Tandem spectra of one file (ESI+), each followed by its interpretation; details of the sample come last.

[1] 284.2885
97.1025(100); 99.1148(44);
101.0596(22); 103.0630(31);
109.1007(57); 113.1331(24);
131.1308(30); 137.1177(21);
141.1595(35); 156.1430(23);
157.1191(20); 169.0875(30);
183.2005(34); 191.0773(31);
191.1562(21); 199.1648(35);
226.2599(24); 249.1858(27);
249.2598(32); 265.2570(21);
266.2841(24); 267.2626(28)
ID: Losses from the precursor: NH3 to 267.2626. Formula: undetermined. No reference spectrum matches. Observed at 7.9 min.

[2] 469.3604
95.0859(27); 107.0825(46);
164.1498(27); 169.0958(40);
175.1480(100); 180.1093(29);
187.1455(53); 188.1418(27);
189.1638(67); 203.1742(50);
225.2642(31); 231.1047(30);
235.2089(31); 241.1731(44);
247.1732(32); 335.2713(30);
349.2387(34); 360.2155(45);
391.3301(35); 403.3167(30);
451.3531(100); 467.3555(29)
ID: Losses from the precursor: H2O to 451.3531. Low-mass fragments fit 95.0859 C7H11+. Formula: undetermined. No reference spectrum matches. Observed at 7.9 min.

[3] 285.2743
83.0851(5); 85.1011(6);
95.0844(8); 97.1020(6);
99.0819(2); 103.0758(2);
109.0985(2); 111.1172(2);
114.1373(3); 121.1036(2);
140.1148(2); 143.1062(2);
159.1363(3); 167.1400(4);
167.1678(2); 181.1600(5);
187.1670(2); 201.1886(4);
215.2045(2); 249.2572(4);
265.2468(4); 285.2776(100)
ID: Best ion formula, uncertain: C18H37O2+. Observed at 7.9 min.

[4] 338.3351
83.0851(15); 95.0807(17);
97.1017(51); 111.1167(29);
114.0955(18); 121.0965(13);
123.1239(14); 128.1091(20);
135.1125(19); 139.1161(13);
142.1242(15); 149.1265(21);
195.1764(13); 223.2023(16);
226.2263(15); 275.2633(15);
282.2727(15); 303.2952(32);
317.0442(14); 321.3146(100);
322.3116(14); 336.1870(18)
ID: Low-mass fragments fit 121.0965 C4H13N2O2+, 111.1167 C8H15+, 97.1017 C7H13+, 83.0851 C6H11+. Formula: undetermined. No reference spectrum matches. Observed at 8.3 min.

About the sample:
Sample origin: Mus musculus
Instrument: maXis
Preparation in this study: Mouse samples and SA113 culture extracts (EtOAc/CHCl3 or MeOH) analysed by LC-MS on a maXis qTOF instrument.
Group: G2
Project: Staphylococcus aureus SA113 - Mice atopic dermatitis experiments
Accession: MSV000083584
